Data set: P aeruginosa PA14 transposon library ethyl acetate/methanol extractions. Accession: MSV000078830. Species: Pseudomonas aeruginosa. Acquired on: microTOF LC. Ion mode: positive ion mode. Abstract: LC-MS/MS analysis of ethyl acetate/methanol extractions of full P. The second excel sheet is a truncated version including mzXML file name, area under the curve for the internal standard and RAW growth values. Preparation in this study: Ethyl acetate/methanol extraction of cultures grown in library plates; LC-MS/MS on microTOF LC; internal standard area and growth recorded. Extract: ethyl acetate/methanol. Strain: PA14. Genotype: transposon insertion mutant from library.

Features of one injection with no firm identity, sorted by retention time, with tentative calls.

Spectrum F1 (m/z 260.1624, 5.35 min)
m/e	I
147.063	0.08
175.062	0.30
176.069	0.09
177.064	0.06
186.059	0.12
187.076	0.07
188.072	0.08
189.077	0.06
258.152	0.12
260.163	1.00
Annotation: C16H22NO2+; most likely C16H21NO2 as [M+H]+. No structure assigned.

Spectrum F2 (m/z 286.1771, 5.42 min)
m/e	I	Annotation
146.059	0.06	C9H8NO+ (loss of C9H16O)
159.067	0.10
162.055	0.10	C9H8NO2+ (loss of C9H16)
174.056	0.11	C10H8NO2+ (loss of C8H16)
175.061	0.78
176.069	0.11	C10H10NO2+ (loss of C8H14)
186.054	0.76	C11H8NO2+ (loss of C7H16)
187.056	0.09
188.069	0.17	C11H10NO2+ (loss of C7H14)
286.181	1.00	precursor
Annotation: C18H24NO2+; most likely C18H23NO2 as [M+H]+. No structure assigned.
Chance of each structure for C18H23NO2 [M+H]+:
1-hydroxy-2-(non-1-en-1-yl)quinolin-4-one, CCCCCCCC=Cc1cc(=O)c2ccccc2n1O 19%
1-hydroxy-2-[(E)-non-2-enyl]quinolin-4-one, CCCCCCC=CCc1cc(=O)c2ccccc2n1O 4%
something else 77%

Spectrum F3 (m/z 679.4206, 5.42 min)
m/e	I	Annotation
135.114	0.23
147.066	0.17	C6H11O4+
153.130	0.64
163.147	0.55	C12H19+
171.137	0.89	C10H19O2+
181.158	0.95	C12H21O+
199.168	1.00	C12H23O2+
239.101	0.20
275.116	0.22
293.127	0.18
Annotation: Tentatively CCCCCCCCCC(CC(=O)OC(CCCCCCC)CC(=O)O)OC1OC(C)C(O)C(O)C1OC1OC(C)C(O)C(O)C1O or a related isomer (C34H62O13, [M+H]+). Likely class: Fatty Acyls.
Chance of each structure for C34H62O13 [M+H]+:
CCCCCCCCCC(CC(=O)OC(CCCCCCC)CC(=O)O)OC1OC(C)C(O)C(O)C1OC1OC(C)C(O)C(O)C1O 17%
CCCCCCCCCC(CC(=O)O)OC(=O)CC(CCCCCCC)OC1OC(C)C(O)C(O)C1OC1OC(C)C(O)C(O)C1O 14%
something else 69%

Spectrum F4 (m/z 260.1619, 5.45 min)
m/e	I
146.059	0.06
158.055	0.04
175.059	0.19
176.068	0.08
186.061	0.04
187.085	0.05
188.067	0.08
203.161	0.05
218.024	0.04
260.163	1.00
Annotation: Tentative composition C16H22NO2+.

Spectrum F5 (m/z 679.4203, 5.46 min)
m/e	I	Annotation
129.055	0.25	C6H9O3+
135.114	0.26
153.128	1.00	C10H17O+
163.146	0.50	C12H19+
164.150	0.20
171.135	0.88
181.156	0.82
199.169	0.74	C12H23O2+
217.179	0.23	C12H25O3+
239.092	0.24	C12H15O5+
Annotation: Tentatively CCCCCCCCCC(CC(=O)O)OC(=O)CC(CCCCCCC)OC1OC(C)C(O)C(O)C1OC1OC(C)C(O)C(O)C1O or a related isomer (C34H62O13, [M+H]+). Likely class: Fatty Acyls.
Chance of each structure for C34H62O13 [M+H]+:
CCCCCCCCCC(CC(=O)O)OC(=O)CC(CCCCCCC)OC1OC(C)C(O)C(O)C1OC1OC(C)C(O)C(O)C1O 16%
CCCCCCCCCC(CC(=O)OC(CCCCCCC)CC(=O)O)OC1OC(C)C(O)C(O)C1OC1OC(C)C(O)C(O)C1O 14%
CCCCCCCCCC(CC(=O)O)OC(=O)CC(CCCCCCC)OC1OC(C)C(O)C(OC2OC(C)C(O)C(O)C2O)C1O 4%
something else 66%

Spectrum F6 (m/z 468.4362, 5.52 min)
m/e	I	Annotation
84.076	0.04
102.092	0.19	C5H12NO+
184.158	0.05
311.291	0.93	C20H39O2+ (loss of C9H19NO)
312.301	0.09
328.318	0.17	C20H42NO2+ (loss of C9H16O)
354.367	0.04
368.354	1.00	C23H46NO2+ (loss of C6H12O)
369.355	0.24
468.439	0.43	precursor
Annotation: Tentatively CCCCCCCCCCCCCCCCCC(=O)OCCN1C(C)(C)CC(O)CC1(C)C or a related isomer (C29H57NO3, [M+H]+). Likely class: Fatty Acyls.
Chance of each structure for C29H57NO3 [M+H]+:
CCCCCCCCCCCCCCCCCC(=O)OCCN1C(C)(C)CC(O)CC1(C)C 62%
something else 38%

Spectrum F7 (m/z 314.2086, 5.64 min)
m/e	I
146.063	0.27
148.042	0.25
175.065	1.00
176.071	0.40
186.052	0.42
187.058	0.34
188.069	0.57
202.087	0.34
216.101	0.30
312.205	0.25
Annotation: Tentative composition C20H28NO2+.

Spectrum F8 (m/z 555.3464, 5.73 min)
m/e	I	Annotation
169.041	0.19
211.128	0.46	C10H20NaO3+
239.159	0.20
357.184	0.79	C16H30NaO7+ (loss of C12H22O2)
385.222	0.16
407.275	0.30	C22H40NaO5+ (loss of C6H12O4)
409.294	0.47
411.224	0.17
553.332	0.37
555.348	1.00	precursor
Annotation: Tentatively CCCCCCCCCC(CC(=O)O)OC(=O)CC(CCCCCCC)OC1OC(C)C(O)C(O)C1O or a related isomer (C28H52O9, [M+Na]+). Likely class: Fatty Acyls.
Chance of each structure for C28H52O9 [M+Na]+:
CCCCCCCCCC(CC(=O)O)OC(=O)CC(CCCCCCC)OC1OC(C)C(O)C(O)C1O 44%
CCCCCCCCCC(CC(=O)OC(CCCCCCC)CC(=O)O)OC1OC(C)C(O)C(O)C1O 11%
something else 45%

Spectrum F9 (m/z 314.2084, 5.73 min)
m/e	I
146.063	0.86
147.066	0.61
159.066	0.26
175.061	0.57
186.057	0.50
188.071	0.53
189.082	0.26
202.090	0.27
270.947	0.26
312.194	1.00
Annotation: Tentative composition C20H28NO2+.

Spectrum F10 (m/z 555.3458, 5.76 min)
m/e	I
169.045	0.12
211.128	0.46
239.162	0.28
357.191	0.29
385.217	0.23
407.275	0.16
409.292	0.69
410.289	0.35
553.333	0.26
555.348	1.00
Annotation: Tentative composition C28H50NaO9+. What was isolated is the M+2 isotope of that ion.

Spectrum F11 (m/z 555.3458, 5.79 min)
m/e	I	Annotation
116.985	0.05
211.129	0.21	C10H20NaO3+
239.157	0.13
357.187	0.32
358.188	0.07
385.218	0.19
391.165	0.06
409.290	0.62	C22H42NaO5+ (loss of C6H10O4)
410.293	0.10
555.350	1.00	precursor
Annotation: Tentatively CCCCCCCCCC(CC(=O)O)OC(=O)CC(CCCCCCC)OC1OC(C)C(O)C(O)C1O or a related isomer (C28H52O9, [M+Na]+). Likely class: Fatty Acyls.
Chance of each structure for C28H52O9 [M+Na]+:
CCCCCCCCCC(CC(=O)O)OC(=O)CC(CCCCCCC)OC1OC(C)C(O)C(O)C1O 33%
CCCCCCCCCC(CC(=O)OC(CCCCCCC)CC(=O)O)OC1OC(C)C(O)C(O)C1O 13%
something else 54%

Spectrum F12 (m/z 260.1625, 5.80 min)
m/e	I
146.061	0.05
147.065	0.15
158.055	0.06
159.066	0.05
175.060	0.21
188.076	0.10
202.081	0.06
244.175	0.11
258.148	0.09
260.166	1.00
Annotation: Tentative composition C16H22NO2+.

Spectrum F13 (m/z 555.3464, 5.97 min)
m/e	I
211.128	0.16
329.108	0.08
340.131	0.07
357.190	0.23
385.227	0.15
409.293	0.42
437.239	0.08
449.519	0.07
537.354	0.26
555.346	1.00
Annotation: Tentative composition C28H52NaO9+. A better scan would help confirm this.

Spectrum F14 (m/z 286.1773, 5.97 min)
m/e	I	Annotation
83.074	0.06
125.033	0.06
146.060	0.24	C9H8NO+ (loss of C9H16O)
172.080	0.10
175.062	0.55
186.055	0.62	C11H8NO2+ (loss of C7H16)
187.058	0.10
188.071	0.31	C11H10NO2+ (loss of C7H14)
200.068	0.17	C12H10NO2+ (loss of C6H14)
286.179	1.00	precursor
Annotation: Tentative composition C18H24NO2+.
Chance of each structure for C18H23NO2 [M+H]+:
1-hydroxy-2-(non-1-en-1-yl)quinolin-4-one, CCCCCCCC=Cc1cc(=O)c2ccccc2n1O 38%
something else 62%

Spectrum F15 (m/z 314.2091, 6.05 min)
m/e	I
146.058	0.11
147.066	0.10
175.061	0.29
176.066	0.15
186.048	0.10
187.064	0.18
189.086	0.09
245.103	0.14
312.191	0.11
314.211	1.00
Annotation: Tentative composition C20H28NO2+. A better scan would help confirm this.

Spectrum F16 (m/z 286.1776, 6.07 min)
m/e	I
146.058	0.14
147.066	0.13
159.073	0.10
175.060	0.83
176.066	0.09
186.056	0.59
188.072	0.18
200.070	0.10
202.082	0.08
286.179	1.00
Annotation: C18H24NO2+; most likely C18H23NO2 as [M+H]+. No structure assigned.

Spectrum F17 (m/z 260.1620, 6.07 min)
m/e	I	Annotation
105.030	0.06
130.946	0.06
147.064	0.05
175.061	0.66
176.063	0.25
186.090	0.07	C12H12NO+ (loss of C4H10O)
188.069	0.13	C11H10NO2+ (loss of C5H12)
203.089	0.11
258.146	0.05
260.164	1.00	precursor
Annotation: C16H22NO2+; most likely C16H21NO2 as [M+H]+. No structure assigned.
Chance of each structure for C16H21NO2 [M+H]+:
2-heptyl-3-hydroxy-4(1H)-Quinolone, CCCCCCCc1nc2ccccc2c(O)c1O 18%
something else 82%

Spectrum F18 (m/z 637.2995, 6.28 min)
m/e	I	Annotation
147.118	0.31	C11H15+
239.036	0.20
337.023	0.61
393.083	0.49	C15H23O8P2+
394.090	0.18
525.184	0.46	C25H35O8P2+ (loss of C8H16)
581.240	1.00	C29H43O8P2+ (loss of C4H8)
582.243	0.30
583.251	0.11
637.306	0.12	precursor
Annotation: Tentative composition C33H51O8P2+.
Chance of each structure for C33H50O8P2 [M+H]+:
CC(C)(C)c1ccc(OP2(=O)OCC3(CO2)COP(=O)(Oc2ccc(C(C)(C)C)cc2C(C)(C)C)OC3)c(C(C)(C)C)c1 47%
something else 53%

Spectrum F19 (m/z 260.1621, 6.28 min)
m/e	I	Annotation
146.061	0.26	C9H8NO+ (loss of C7H14O)
162.051	0.06
175.061	0.54
176.068	0.18
177.099	0.12
186.057	0.07
188.071	0.08	C11H10NO2+ (loss of C5H12)
189.072	0.08
202.081	0.08
260.164	1.00	precursor
Annotation: C16H22NO2+; most likely C16H21NO2 as [M+H]+. No structure assigned.
Chance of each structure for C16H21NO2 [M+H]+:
2-heptyl-3-hydroxy-4(1H)-Quinolone, CCCCCCCc1nc2ccccc2c(O)c1O 25%
something else 75%

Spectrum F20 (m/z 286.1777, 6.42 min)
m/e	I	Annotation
146.057	0.11
159.066	0.08
175.062	0.45
186.055	0.51	C11H8NO2+ (loss of C7H16)
188.068	0.22
189.069	0.07
200.064	0.09
272.201	0.19
273.203	0.07
286.179	1.00	precursor
Annotation: Tentative composition C18H24NO2+.
Chance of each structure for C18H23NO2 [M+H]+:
1-hydroxy-2-(non-1-en-1-yl)quinolin-4-one, CCCCCCCC=Cc1cc(=O)c2ccccc2n1O 20%
1-hydroxy-2-[(E)-non-2-enyl]quinolin-4-one, CCCCCCC=CCc1cc(=O)c2ccccc2n1O 5%
something else 75%

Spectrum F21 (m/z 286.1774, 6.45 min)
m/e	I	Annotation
130.065	0.08	C9H8N+ (loss of C9H16O2)
146.060	0.13	C9H8NO+ (loss of C9H16O)
147.065	0.10
159.066	0.13
175.061	0.52
186.054	0.75	C11H8NO2+ (loss of C7H16)
188.069	0.31	C11H10NO2+ (loss of C7H14)
200.065	0.09
272.200	0.16
286.179	1.00	precursor
Annotation: Tentative composition C18H24NO2+.
Chance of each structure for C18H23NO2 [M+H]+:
1-hydroxy-2-(non-1-en-1-yl)quinolin-4-one, CCCCCCCC=Cc1cc(=O)c2ccccc2n1O 19%
something else 81%

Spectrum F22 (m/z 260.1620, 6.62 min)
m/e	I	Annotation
147.071	0.12
149.022	0.05
159.066	0.05
160.064	0.06
175.061	0.66
177.065	0.04
197.155	0.06
202.084	0.04	C12H12NO2+ (loss of C4H10)
258.152	0.06
260.164	1.00	precursor
Annotation: Tentatively 2-heptyl-3-hydroxy-4(1H)-Quinolone, CCCCCCCc1nc2ccccc2c(O)c1O (C16H21NO2, [M+H]+).
Chance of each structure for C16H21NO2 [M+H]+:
2-heptyl-3-hydroxy-4(1H)-Quinolone, CCCCCCCc1nc2ccccc2c(O)c1O 52%
something else 48%

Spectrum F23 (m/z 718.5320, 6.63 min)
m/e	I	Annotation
99.118	0.08	C7H15+
218.061	0.08
239.235	0.25	C16H31O+
265.254	0.11	C18H33O+
282.281	0.22	C18H36NO+
363.162	0.08
575.497	0.12
577.518	1.00	C37H69O4+ (loss of C2H8NO4P)
578.516	0.35	C36H68NO4+ (loss of C3H9O4P)
579.528	0.15
Annotation: C39H77NO8P+; most likely C39H76NO8P as [M+H]+. No structure assigned. Likely class: Glycerophospholipids.

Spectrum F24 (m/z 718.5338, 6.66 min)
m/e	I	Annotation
135.114	0.09
221.225	0.06	C16H29+
239.234	0.12	C16H31O+
265.252	0.15	C18H33O+
282.284	0.16
313.274	0.14	C19H37O3+
339.284	0.08
577.518	1.00	C37H69O4+ (loss of C2H8NO4P)
578.523	0.51	C33H73NO4P+ (loss of C6H4O4)
579.527	0.08
Annotation: C39H77NO8P+; most likely C39H76NO8P as [M+H]+. No structure assigned. Likely class: Glycerophospholipids.

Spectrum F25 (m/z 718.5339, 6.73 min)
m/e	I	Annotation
95.085	0.13	C7H11+
239.233	0.12
265.252	0.24	C18H33O+
282.279	0.16	C18H36NO+
308.287	0.11
339.291	0.13	C21H39O3+
575.497	0.09
577.517	1.00	C37H69O4+ (loss of C2H8NO4P)
578.524	0.44
579.524	0.12
Annotation: C39H77NO8P+; most likely C39H76NO8P as [M+H]+. No structure assigned. Likely class: Glycerophospholipids. A better scan would help confirm this.

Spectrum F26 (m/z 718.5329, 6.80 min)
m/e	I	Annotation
239.236	0.09	C16H31O+
265.254	0.12	C18H33O+
282.279	0.12	C18H36NO+
308.294	0.10	C20H38NO+
313.278	0.09
339.289	0.07	C21H39O3+
577.517	1.00	C37H69O4+ (loss of C2H8NO4P)
578.521	0.50
579.515	0.10	C33H72O5P+ (loss of C6H5NO3)
675.269	0.05
Annotation: C39H77NO8P+; most likely C39H76NO8P as [M+H]+. No structure assigned. A better scan would help confirm this.

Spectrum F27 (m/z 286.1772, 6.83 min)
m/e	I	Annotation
146.061	0.24	C9H8NO+ (loss of C9H16O)
147.065	0.08
160.067	0.09
175.061	0.83
176.070	0.11	C10H10NO2+ (loss of C8H14)
184.071	0.08
186.053	0.73	C11H8NO2+ (loss of C7H16)
188.071	0.26	C11H10NO2+ (loss of C7H14)
201.077	0.11
286.179	1.00	precursor
Annotation: C18H24NO2+; most likely C18H23NO2 as [M+H]+. No structure assigned. Likely class: Quinolines and derivatives.
Chance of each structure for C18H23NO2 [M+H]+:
1-hydroxy-2-(non-1-en-1-yl)quinolin-4-one, CCCCCCCC=Cc1cc(=O)c2ccccc2n1O 30%
CCCCCCCC=Cc1[nH]c2ccccc2c(=O)c1O (in silico) 12%
something else 58%

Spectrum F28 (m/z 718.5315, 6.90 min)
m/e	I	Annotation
97.100	0.09	C7H13+
123.118	0.07	C9H15+
239.237	0.15	C16H31O+
265.252	0.09	C18H33O+
282.278	0.12	C18H36NO+
308.292	0.07	C20H38NO+
575.496	0.17
577.517	1.00	C37H69O4+ (loss of C2H8NO4P)
578.518	0.41
579.524	0.15
Annotation: C39H77NO8P+; most likely C39H76NO8P as [M+H]+. No structure assigned. Likely class: Glycerophospholipids.

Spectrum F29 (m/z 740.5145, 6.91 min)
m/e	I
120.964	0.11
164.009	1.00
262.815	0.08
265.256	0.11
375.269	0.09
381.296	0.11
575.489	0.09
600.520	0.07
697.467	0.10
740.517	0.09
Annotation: C39H76NNaO8P+; most likely C39H76NO8P as [M+Na]+. No structure assigned.

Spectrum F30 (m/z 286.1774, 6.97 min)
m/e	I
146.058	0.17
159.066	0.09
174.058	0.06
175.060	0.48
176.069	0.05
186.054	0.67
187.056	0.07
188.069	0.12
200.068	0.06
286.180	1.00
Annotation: C18H24NO2+; most likely C18H23NO2 as [M+H]+. No structure assigned.

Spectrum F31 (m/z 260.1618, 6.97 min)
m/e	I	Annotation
146.061	0.08	C9H8NO+ (loss of C7H14O)
147.069	0.12
159.073	0.10
162.055	0.07	C9H8NO2+ (loss of C7H14)
174.050	0.05
175.061	0.65
186.058	0.20
188.069	0.09	C11H10NO2+ (loss of C5H12)
189.076	0.07
260.163	1.00	precursor
Annotation: C16H22NO2+; most likely C16H21NO2 as [M+H]+. No structure assigned.
Chance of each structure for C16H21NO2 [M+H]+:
2-heptyl-3-hydroxy-4(1H)-Quinolone, CCCCCCCc1nc2ccccc2c(O)c1O 24%
something else 76%

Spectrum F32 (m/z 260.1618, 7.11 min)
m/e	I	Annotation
146.060	0.10	C9H8NO+ (loss of C7H14O)
147.064	0.09
159.069	0.03
170.104	0.03
172.074	0.05	C11H10NO+ (loss of C5H12O)
175.063	0.34
186.058	0.09
188.068	0.08
258.146	0.08
260.164	1.00	precursor
Annotation: C16H22NO2+; most likely C16H21NO2 as [M+H]+. No structure assigned.
Chance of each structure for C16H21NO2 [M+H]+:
2-heptyl-3-hydroxy-4(1H)-Quinolone, CCCCCCCc1nc2ccccc2c(O)c1O 18%
something else 82%

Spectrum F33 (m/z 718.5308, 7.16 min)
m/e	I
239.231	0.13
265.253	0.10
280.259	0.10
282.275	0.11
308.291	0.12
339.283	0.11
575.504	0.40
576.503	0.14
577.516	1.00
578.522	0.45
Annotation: Tentative composition C39H75NO8P+. What was isolated is the M+2 isotope of that ion.

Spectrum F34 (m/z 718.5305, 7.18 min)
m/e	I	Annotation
109.105	0.10
239.234	0.12
265.246	0.10
266.258	0.09
330.266	0.11	C18H36NO4+
575.502	0.35	C37H67O4+ (loss of C2H10NO4P)
576.505	0.29	C33H71NO4P+ (loss of C6H6O4)
577.517	1.00	C37H69O4+ (loss of C2H8NO4P)
578.520	0.38
579.510	0.11	C33H72O5P+ (loss of C6H5NO3)
Annotation: Likely the lipid PE 34:1 (C39H76NO8P, [M+H]+).
